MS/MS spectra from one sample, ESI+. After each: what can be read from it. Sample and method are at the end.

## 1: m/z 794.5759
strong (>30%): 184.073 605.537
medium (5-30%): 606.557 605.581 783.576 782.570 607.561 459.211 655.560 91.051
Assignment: Tentative composition C45H81NO8P+. This scan alone may not settle the call. (p = 0.57). Elutes at 7.9 min.
Assigned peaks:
459.211 C22H36O8P+

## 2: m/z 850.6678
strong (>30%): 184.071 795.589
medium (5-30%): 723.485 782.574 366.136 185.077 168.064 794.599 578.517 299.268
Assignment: A weak lead: PC O-42:5, C50H92NO7P, [M+H]+. Elutes at 8.2 min.

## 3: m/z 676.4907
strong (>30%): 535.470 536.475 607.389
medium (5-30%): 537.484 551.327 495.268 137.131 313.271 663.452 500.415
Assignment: Tentative composition C36H71NO8P+. Likely class: Glycerophospholipids. (p = 0.82). Elutes at 9.0 min.
Assigned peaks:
537.484 C34H65O4+
536.475 C30H67NO4P+
535.470 C34H63O4+
313.271 C19H37O3+
137.131 C10H17+

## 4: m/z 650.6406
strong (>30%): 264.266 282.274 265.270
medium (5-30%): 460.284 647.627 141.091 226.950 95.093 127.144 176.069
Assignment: Likely the lipid Cer 42:1;O2 (C42H83NO3, [M+H]+). Some main peaks are unassigned, so the spectrum may be mixed. Elutes at 11.5 min.

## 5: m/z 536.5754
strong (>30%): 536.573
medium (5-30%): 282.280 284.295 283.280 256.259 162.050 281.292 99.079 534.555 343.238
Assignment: Tentative composition C36H74NO+. Elutes at 11.8 min.

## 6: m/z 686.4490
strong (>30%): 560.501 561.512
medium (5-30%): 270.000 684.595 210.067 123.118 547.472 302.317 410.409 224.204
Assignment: Small ions: 123.118 C9H15+. No formula scored well. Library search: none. Elutes at 12.7 min.

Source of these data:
Organism listed for the study: Homo sapiens
Instrument: maXis
Preparation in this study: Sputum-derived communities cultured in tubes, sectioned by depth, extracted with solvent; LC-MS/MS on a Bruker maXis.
Material: sputum culture section
Treatment: tobramycin
Data set: 3D WinCF Tubes
Accession: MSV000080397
